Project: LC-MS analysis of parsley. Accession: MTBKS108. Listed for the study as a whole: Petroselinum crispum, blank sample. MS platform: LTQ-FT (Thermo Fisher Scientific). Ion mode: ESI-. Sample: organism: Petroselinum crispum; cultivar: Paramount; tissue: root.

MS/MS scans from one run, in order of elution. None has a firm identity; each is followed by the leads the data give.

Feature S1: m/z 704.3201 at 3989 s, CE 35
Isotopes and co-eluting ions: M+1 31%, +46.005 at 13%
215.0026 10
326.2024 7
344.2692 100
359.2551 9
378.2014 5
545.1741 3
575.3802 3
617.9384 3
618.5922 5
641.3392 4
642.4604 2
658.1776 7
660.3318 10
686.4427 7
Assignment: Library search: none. Ranked ion formulas (unconfirmed): C39H50N3O5S2- (score 0.18, explains 57%). Losses from the precursor: CO2 to 660.3318.

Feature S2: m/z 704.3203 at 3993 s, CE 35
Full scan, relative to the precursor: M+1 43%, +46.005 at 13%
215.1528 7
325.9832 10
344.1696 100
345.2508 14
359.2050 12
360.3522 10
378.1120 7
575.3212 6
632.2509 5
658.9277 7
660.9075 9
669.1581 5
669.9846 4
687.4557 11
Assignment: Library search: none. No confident formula.

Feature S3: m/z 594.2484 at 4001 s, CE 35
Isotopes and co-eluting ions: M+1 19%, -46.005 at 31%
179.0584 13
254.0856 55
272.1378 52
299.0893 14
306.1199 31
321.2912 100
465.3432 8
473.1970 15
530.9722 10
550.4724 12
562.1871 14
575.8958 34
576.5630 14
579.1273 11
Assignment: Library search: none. Ranked ion formulas (unconfirmed): C28H40N3O9S- (score 0.10, explains 56%).

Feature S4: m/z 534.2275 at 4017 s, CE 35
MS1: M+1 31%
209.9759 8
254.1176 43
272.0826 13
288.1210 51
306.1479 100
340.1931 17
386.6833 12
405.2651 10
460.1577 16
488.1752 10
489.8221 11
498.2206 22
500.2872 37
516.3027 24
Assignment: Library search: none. Ranked ion formulas (unconfirmed): C26H36N3O7S- (score 0.10, explains 57%).

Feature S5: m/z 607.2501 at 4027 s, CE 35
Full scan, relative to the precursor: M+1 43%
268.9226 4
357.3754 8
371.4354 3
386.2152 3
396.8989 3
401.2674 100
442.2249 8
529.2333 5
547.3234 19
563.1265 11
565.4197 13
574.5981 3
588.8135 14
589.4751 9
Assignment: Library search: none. Ranked ion formulas (unconfirmed): C29H39N2O12- (score 0.14, explains 34%).

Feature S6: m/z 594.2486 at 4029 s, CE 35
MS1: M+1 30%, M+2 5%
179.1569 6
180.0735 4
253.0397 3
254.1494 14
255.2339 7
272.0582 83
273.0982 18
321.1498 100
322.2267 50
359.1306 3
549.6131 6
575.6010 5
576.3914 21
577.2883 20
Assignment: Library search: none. Ranked ion formulas (unconfirmed): C28H40N3O9S- (score 0.23, explains 67%).

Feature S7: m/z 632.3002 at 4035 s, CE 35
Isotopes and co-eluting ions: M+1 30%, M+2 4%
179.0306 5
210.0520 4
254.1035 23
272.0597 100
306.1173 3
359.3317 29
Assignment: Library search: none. Ranked ion formulas (unconfirmed): C32H46N3O8S- (score 0.41, explains 91%).

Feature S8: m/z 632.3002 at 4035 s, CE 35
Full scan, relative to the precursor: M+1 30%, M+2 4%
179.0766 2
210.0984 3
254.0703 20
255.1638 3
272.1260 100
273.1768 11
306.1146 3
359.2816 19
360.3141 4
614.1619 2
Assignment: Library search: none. Ranked ion formulas (unconfirmed): C32H46N3O8S- (score 0.17, explains 83%).

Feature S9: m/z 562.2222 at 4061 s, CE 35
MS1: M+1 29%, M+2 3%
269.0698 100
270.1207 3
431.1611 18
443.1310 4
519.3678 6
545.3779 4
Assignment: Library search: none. Ranked ion formulas (unconfirmed): C28H37NO9P- (score 0.45, explains 67%); C27H36N3O8S- (score 0.14, explains 67%).

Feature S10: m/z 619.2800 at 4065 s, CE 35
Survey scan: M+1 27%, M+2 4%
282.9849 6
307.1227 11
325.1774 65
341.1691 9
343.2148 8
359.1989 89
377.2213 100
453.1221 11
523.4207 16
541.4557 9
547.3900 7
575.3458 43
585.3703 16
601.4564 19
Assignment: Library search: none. Ranked ion formulas (unconfirmed): C30H43N4O8S- (score 0.10, explains 59%).

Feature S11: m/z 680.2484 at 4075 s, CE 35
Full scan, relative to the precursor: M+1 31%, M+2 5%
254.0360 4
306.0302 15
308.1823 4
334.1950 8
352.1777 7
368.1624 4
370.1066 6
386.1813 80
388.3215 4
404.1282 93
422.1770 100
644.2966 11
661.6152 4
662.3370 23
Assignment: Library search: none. Ranked ion formulas (unconfirmed): C31H42N3O12S- (score 0.14, explains 81%).

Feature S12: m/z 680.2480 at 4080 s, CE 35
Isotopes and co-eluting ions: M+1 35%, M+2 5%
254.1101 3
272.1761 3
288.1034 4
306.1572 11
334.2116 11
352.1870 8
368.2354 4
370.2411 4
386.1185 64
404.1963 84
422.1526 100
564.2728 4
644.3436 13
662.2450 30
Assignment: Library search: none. Ranked ion formulas (unconfirmed): C31H42N3O12S- (score 0.09, explains 78%).

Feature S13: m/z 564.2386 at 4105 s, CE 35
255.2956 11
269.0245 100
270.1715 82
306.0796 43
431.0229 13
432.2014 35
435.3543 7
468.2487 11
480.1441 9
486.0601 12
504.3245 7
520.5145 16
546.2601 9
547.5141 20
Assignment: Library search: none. Ranked ion formulas (unconfirmed): C27H38N3O8S- (score 0.11, explains 56%). The spectrum may be mixed.

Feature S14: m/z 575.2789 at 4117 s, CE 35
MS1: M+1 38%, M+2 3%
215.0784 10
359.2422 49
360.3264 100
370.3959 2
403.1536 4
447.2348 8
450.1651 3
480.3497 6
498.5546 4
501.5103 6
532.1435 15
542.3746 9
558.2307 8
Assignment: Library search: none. Ranked ion formulas (unconfirmed): C30H43N2O7S- (score 0.29, explains 51%).

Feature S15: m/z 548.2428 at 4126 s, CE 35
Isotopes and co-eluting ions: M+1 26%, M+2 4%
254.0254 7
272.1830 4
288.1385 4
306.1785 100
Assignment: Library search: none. No confident formula.

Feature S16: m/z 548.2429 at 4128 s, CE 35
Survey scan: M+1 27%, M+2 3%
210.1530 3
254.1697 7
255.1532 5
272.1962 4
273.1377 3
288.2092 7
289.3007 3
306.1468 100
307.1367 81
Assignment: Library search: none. No confident formula.

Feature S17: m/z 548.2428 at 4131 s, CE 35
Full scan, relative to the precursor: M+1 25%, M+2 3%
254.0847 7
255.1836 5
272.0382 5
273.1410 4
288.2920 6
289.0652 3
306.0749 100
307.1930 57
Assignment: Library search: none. Ranked ion formulas (unconfirmed): C27H38N3O7S- (score 0.60, explains 100%). If right, neutral C27H39N3O7S, [M-H]-.

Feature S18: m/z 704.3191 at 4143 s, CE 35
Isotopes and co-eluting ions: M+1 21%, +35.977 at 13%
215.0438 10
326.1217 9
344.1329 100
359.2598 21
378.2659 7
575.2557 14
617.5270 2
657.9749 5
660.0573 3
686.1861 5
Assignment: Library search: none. Ranked ion formulas (unconfirmed): C39H50N3O5S2- (score 0.74, explains 68%); C36H51NO11P- (score 0.22, explains 68%). If right, neutral C39H51N3O5S2, [M-H]-. Under C39H50N3O5S2-: peaks explained: 575.2557 C37H39N2S2-, 378.2659 C22H36NO4-, 359.2598 C23H35O3-.

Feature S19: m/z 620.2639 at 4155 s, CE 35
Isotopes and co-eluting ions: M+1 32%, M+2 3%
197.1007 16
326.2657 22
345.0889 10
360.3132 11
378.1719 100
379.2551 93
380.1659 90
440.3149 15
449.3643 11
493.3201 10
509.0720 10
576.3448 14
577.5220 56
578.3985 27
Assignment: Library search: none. Ranked ion formulas (unconfirmed): C30H42N3O9S- (score 0.13, explains 51%).

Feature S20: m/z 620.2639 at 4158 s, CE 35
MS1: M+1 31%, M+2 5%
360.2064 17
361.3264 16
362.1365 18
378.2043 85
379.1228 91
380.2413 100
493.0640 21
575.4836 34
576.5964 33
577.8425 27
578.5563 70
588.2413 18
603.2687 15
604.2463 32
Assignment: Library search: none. Ranked ion formulas (unconfirmed): C30H42N3O9S- (score 0.09, explains 54%).

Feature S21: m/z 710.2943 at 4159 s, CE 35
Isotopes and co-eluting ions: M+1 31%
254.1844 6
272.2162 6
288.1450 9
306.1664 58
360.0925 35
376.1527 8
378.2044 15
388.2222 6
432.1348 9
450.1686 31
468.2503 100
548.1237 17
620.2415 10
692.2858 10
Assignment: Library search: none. No confident formula. Losses from the precursor: H2O to 692.2858.

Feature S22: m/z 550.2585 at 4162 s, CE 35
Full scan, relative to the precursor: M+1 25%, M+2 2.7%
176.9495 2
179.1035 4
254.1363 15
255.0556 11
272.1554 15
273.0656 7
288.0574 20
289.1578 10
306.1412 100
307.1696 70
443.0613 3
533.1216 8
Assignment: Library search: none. Ranked ion formulas (unconfirmed): C27H40N3O7S- (score 0.43, explains 83%).

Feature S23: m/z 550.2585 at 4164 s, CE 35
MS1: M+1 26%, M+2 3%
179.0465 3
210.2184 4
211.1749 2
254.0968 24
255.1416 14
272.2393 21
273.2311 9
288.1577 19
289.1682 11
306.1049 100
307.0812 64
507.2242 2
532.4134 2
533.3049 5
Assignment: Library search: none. Ranked ion formulas (unconfirmed): C27H40N3O7S- (score 0.44, explains 77%).

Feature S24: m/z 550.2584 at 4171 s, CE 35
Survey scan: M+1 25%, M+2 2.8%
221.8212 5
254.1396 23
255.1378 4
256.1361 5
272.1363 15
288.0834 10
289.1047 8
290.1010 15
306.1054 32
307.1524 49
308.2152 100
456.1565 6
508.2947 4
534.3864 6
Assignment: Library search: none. Ranked ion formulas (unconfirmed): C27H40N3O7S- (score 0.21, explains 74%).

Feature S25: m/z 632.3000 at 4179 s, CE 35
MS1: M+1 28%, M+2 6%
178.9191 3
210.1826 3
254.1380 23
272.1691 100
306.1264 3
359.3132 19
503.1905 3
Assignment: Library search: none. No confident formula.

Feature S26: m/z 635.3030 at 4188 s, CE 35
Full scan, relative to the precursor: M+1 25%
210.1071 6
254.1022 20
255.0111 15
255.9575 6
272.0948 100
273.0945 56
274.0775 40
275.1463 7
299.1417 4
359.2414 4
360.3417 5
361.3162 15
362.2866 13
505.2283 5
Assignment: Best ion formula, uncertain: C31H48NaO12-. Another ion of the same compound would help confirm this.

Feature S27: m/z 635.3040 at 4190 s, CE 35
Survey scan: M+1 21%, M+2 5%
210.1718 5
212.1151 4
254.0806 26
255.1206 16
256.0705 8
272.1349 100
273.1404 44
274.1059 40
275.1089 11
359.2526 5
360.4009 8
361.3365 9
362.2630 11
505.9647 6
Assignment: Ion formula C31H48NaO12-; adduct and structure open. Another ion of the same compound would help confirm this. Much of the strong signal is not assigned to this ion.

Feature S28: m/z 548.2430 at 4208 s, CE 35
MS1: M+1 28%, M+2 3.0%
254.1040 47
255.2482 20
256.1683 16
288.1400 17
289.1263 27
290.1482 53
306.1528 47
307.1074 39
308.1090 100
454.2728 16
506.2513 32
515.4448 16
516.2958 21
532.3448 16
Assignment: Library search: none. Ranked ion formulas (unconfirmed): C27H38N3O7S- (score 0.33, explains 63%).

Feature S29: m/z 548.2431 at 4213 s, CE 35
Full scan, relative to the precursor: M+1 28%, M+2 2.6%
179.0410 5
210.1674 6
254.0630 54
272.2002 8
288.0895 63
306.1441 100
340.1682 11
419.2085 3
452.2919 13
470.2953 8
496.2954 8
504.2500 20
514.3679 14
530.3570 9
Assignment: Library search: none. Ranked ion formulas (unconfirmed): C27H38N3O7S- (score 0.13, explains 67%).
